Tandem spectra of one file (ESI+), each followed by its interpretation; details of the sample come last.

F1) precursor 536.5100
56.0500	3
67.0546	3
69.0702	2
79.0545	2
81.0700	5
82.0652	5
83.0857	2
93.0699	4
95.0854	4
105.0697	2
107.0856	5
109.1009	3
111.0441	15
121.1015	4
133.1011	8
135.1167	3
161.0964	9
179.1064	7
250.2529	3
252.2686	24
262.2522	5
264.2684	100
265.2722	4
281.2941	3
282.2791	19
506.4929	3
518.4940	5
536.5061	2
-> Small ions: 111.0441 C6H7O2+, 81.0700 C6H9+. No confident formula. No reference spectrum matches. Retention 7.3 min.

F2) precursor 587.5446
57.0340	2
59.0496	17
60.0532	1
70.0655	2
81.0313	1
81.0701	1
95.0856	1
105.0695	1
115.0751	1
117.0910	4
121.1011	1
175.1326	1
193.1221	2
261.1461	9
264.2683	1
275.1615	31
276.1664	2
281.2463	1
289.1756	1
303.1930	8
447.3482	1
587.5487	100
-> Small ions: 70.0655 C4H8N+, 59.0496 C3H7O+, 57.0340 C3H5O+. No confident formula. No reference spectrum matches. Retention 7.2 min.

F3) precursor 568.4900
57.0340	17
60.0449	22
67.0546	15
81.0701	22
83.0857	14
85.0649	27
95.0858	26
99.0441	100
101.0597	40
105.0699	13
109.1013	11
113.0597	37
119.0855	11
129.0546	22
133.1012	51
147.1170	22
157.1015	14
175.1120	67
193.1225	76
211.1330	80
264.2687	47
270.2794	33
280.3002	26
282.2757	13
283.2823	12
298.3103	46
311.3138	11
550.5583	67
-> Tentative composition C34H66NO5+. This scan alone may not settle the call. (p = 0.57). Retention 7.2 min.
Peaks: m/z 57.0340 C3H5O+; m/z 60.0449 C2H6NO+; m/z 67.0546 C5H7+; m/z 81.0701 C6H9+; m/z 83.0857 C6H11+; m/z 85.0649 C5H9O+; m/z 95.0858 C7H11+; m/z 99.0441 C5H7O2+; m/z 101.0597 C5H9O2+; m/z 105.0699 C8H9+; m/z 109.1013 C8H13+; m/z 113.0597 C6H9O2+; m/z 119.0855 C9H11+; m/z 129.0546 C6H9O3+; m/z 147.1170 C11H15+; m/z 157.1015 C12H13+; m/z 175.1120 C12H15O+; m/z 193.1225 C12H17O2+; m/z 211.1330 C12H19O3+; m/z 264.2687 C18H34N+; m/z 270.2794 C17H36NO+; m/z 280.3002 C19H38N+; m/z 298.3103 C19H40NO+
Possible structures for C34H65NO5 [M+H]+ (probability): CC(C)CCCCCCCCCCCC(=O)OC(CCCCCCCCCCCC(C)C)CC(=O)NCC(=O)O: 0.26; other: 0.74

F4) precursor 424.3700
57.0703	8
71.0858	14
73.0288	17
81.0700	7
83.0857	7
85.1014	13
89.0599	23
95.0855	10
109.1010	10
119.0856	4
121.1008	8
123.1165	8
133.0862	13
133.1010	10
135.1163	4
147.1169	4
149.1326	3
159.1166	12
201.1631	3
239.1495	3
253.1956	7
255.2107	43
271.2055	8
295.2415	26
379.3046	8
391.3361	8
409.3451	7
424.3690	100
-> Small ions: 159.1166 C12H15+, 149.1326 C11H17+, 147.1169 C11H15+, 135.1163 C10H15+, 123.1165 C9H15+, 119.0856 C9H11+, 109.1010 C8H13+, 95.0855 C7H11+, 89.0599 C4H9O2+, 85.1014 C6H13+, 83.0857 C6H11+, 81.0700 C6H9+, 73.0288 C3H5O2+, 71.0858 C5H11+, 57.0703 C4H9+. Commonly read as 89.0599 (polyethylene glycol unit), though other structures fit. No confident formula. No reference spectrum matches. Retention 7.2 min.

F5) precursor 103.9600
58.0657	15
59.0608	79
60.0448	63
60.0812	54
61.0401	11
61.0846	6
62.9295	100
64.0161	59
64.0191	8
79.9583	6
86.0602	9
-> No confident formula. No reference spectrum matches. Retention 7.3 min.

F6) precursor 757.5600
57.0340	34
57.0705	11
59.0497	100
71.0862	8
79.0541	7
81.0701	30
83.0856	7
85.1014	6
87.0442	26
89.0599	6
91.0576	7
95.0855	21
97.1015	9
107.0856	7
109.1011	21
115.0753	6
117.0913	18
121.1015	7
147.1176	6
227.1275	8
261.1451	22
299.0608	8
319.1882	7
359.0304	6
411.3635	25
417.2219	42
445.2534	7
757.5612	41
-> Tentative composition C44H78NaO8+. This ion alone may not settle the call. (p = 0.56). Retention 7.4 min.
Peaks: m/z 57.0340 C3H5O+; m/z 57.0705 C4H9+; m/z 59.0497 C3H7O+; m/z 71.0862 C5H11+; m/z 79.0541 C6H7+; m/z 81.0701 C6H9+; m/z 83.0856 C6H11+; m/z 85.1014 C6H13+; m/z 87.0442 C4H7O2+; m/z 95.0855 C7H11+; m/z 97.1015 C7H13+; m/z 107.0856 C8H11+; m/z 109.1011 C8H13+; m/z 115.0753 C6H11O2+; m/z 117.0913 C6H13O2+; m/z 147.1176 C11H15+; m/z 227.1275 C12H19O4+; m/z 261.1451 C14H22NaO3+; m/z 319.1882 C17H28NaO4+; m/z 411.3635 C29H47O+; m/z 757.5612 C44H78NaO8+ (precursor)

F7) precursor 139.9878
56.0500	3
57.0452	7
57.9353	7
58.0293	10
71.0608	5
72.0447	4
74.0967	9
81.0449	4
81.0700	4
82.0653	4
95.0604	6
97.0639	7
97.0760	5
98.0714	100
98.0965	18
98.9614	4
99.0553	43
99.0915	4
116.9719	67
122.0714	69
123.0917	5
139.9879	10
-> Likely inorganic or metal-containing ion. This scan alone may not settle the call. (p = 0.78). Retention 7.3 min.

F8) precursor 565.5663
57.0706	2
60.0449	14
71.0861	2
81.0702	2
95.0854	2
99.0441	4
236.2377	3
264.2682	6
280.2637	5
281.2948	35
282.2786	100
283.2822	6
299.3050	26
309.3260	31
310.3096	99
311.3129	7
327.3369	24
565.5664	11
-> Likely N-[2-(hexadecanoylamino)ethyl]octadecanamide, CCCCCCCCCCCCCCCCCC(=O)NCCNC(=O)CCCCCCCCCCCCCCC or a close isomer (C36H72N2O2, [M+H]+). Likely class: Fatty Acyls. (p = 0.73). Retention 7.2 min.
Peaks: m/z 60.0449 C2H6NO+; m/z 264.2682 C18H34N+; m/z 280.2637 C18H34NO+; m/z 281.2948 C18H37N2+; m/z 282.2786 C18H36NO+; m/z 299.3050 C18H39N2O+; m/z 309.3260 C20H41N2+; m/z 310.3096 C20H40NO+; m/z 327.3369 C20H43N2O+; m/z 565.5664 C36H73N2O2+ (precursor)
Possible structures for C36H72N2O2 [M+H]+ (probability): N-[2-(hexadecanoylamino)ethyl]octadecanamide, CCCCCCCCCCCCCCCCCC(=O)NCCNC(=O)CCCCCCCCCCCCCCC: 0.73; other: 0.27

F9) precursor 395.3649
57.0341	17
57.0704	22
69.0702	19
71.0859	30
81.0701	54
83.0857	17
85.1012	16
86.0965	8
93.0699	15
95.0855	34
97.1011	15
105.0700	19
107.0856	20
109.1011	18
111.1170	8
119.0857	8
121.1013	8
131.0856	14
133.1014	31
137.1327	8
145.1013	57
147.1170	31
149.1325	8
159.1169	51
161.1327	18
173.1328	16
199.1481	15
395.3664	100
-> Small ions: 173.1328 C13H17+, 161.1327 C12H17+, 159.1169 C12H15+, 149.1325 C11H17+, 147.1170 C11H15+, 145.1013 C11H13+, 137.1327 C10H17+, 131.0856 C10H11+, 119.0857 C9H11+, 111.1170 C8H15+, 109.1011 C8H13+, 107.0856 C8H11+, 105.0700 C8H9+, 97.1011 C7H13+, 95.0855 C7H11+, 93.0699 C7H9+, 86.0965 C5H12N+, 85.1012 C6H13+, 83.0857 C6H11+, 81.0701 C6H9+, 71.0859 C5H11+, 69.0702 C5H9+, 57.0704 C4H9+, 57.0341 C3H5O+. Tentative formulas, best first: C24H47N2O2+, score 0.22. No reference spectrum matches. Retention 7.2 min.

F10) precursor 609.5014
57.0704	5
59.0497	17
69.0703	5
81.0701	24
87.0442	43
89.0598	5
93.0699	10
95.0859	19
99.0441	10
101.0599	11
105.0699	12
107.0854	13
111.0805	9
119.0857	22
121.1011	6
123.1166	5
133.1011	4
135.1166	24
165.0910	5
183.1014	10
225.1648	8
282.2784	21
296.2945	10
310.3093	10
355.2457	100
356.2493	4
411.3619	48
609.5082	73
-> Small ions: 135.1166 C10H15+, 123.1166 C9H15+, 119.0857 C9H11+, 111.0805 C7H11O+, 107.0854 C8H11+, 105.0699 C8H9+, 101.0599 C5H9O2+, 99.0441 C5H7O2+, 95.0859 C7H11+, 93.0699 C7H9+, 89.0598 C4H9O2+, 87.0442 C4H7O2+, 81.0701 C6H9+, 59.0497 C3H7O+, 57.0704 C4H9+. No confident formula. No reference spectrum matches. Retention 7.2 min.

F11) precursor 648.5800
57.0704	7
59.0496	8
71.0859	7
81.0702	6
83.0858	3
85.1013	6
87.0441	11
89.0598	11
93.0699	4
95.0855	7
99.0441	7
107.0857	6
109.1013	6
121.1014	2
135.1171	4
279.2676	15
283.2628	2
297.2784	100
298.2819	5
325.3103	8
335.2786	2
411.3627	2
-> Small ions: 109.1013 C8H13+, 107.0857 C8H11+, 95.0855 C7H11+, 89.0598 C4H9O2+, 87.0441 C4H7O2+, 85.1013 C6H13+, 81.0702 C6H9+, 71.0859 C5H11+, 59.0496 C3H7O+, 57.0704 C4H9+. Tentative formulas, best first: C37H78NO7+, score 0.09. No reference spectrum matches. Retention 7.2 min.

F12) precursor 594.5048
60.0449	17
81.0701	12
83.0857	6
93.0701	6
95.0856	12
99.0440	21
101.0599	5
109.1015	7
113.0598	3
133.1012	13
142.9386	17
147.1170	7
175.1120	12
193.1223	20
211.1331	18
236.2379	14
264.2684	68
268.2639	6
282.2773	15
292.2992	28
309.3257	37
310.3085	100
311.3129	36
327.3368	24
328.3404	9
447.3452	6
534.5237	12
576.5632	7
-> Small ions: 147.1170 C11H15+, 109.1015 C8H13+, 101.0599 C5H9O2+, 95.0856 C7H11+, 93.0701 C7H9+, 83.0857 C6H11+, 81.0701 C6H9+, 60.0449 C2H6NO+. No confident formula. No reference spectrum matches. Retention 7.2 min.

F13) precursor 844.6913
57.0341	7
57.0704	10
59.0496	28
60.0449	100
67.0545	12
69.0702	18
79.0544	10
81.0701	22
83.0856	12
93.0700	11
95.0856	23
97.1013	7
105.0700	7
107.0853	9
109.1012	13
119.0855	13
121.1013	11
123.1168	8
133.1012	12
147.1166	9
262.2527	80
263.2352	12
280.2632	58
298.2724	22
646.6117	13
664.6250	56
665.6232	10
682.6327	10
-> A weak lead: HexCer 42:1;O4, C48H93NO10, [M+H]+. (p = 0.62). Retention 7.2 min.
Peaks: m/z 57.0341 C3H5O+; m/z 57.0704 C4H9+; m/z 59.0496 C3H7O+; m/z 60.0449 C2H6NO+; m/z 67.0545 C5H7+; m/z 69.0702 C5H9+; m/z 79.0544 C6H7+; m/z 81.0701 C6H9+; m/z 83.0856 C6H11+; m/z 93.0700 C7H9+; m/z 95.0856 C7H11+; m/z 97.1013 C7H13+; m/z 105.0700 C8H9+; m/z 107.0853 C8H11+; m/z 109.1012 C8H13+; m/z 119.0855 C9H11+; m/z 123.1168 C9H15+; m/z 147.1166 C11H15+; m/z 262.2527 C18H32N+; m/z 280.2632 C18H34NO+; m/z 646.6117 C42H80NO3+; m/z 664.6250 C42H82NO4+; m/z 665.6232 C46H81O2+; m/z 682.6327 C42H84NO5+

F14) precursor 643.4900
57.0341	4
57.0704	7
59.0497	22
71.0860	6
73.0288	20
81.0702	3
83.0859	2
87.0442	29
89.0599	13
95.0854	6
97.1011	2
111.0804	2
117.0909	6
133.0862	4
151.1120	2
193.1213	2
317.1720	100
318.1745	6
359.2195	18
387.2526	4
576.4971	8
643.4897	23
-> Small ions: 95.0854 C7H11+, 89.0599 C4H9O2+, 87.0442 C4H7O2+, 73.0288 C3H5O2+, 71.0860 C5H11+, 59.0497 C3H7O+, 57.0704 C4H9+. Tentative formulas, best first: C35H67N2O8+, score 0.31. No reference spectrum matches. Retention 7.3 min.

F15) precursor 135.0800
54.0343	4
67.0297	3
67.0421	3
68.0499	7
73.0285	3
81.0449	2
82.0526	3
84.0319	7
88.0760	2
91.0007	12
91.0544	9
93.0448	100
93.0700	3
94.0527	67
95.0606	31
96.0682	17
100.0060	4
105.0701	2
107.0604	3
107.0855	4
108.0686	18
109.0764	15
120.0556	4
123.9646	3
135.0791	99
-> Tentative composition C9H11O+. May be an in-source fragment. Much of the strong signal is not assigned to this ion. Retention 7.2 min.

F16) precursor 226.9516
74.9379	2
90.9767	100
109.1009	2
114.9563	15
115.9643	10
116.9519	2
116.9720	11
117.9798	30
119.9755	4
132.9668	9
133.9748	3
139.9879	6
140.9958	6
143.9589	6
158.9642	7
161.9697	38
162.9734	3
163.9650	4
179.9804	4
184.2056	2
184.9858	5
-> Likely inorganic or metal-containing ion. (p = 0.80). Retention 7.3 min.

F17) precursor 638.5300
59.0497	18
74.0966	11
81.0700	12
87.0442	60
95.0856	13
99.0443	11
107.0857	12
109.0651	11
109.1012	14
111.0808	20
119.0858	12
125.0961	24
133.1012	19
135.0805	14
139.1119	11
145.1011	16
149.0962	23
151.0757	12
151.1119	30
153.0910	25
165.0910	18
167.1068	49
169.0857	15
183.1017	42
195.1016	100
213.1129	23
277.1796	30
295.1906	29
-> Small ions: 151.1119 C10H15O+, 149.0962 C10H13O+, 145.1011 C11H13+, 139.1119 C9H15O+, 119.0858 C9H11+, 111.0808 C7H11O+, 109.1012 C8H13+, 109.0651 C7H9O+, 107.0857 C8H11+, 99.0443 C5H7O2+, 95.0856 C7H11+, 87.0442 C4H7O2+, 81.0700 C6H9+, 74.0966 C4H12N+, 59.0497 C3H7O+. No confident formula. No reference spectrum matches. Retention 7.3 min.

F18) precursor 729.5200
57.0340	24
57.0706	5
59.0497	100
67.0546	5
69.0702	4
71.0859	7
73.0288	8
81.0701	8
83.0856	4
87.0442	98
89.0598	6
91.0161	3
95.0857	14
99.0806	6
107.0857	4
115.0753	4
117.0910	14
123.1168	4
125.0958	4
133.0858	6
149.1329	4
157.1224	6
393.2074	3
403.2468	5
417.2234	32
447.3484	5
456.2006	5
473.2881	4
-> Small ions: 157.1224 C9H17O2+, 99.0806 C6H11O+, 95.0857 C7H11+, 89.0598 C4H9O2+, 87.0442 C4H7O2+, 81.0701 C6H9+, 73.0288 C3H5O2+, 71.0859 C5H11+, 59.0497 C3H7O+, 57.0706 C4H9+, 57.0340 C3H5O+. No confident formula. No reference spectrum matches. Retention 7.2 min.

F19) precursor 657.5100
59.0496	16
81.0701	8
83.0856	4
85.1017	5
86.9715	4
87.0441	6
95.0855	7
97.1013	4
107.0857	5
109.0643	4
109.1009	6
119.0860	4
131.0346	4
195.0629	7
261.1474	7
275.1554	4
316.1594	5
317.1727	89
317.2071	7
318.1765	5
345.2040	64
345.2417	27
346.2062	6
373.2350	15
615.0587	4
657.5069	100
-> Small ions: 109.1009 C8H13+, 107.0857 C8H11+, 95.0855 C7H11+, 87.0441 C4H7O2+, 85.1017 C6H13+, 81.0701 C6H9+, 59.0496 C3H7O+. No confident formula. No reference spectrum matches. Retention 7.4 min.

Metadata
Species: Homo sapiens
Mass spectrometer: Q Exactive
Study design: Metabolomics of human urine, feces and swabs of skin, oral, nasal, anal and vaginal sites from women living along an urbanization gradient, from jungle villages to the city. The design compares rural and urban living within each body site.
Sample metadata: method: C18 positive ESI, Q Exactive; clinical group: healthy; material: anal region; extract: ethanol-water (9:1)
Study: Amerindians UrbanizationGradient
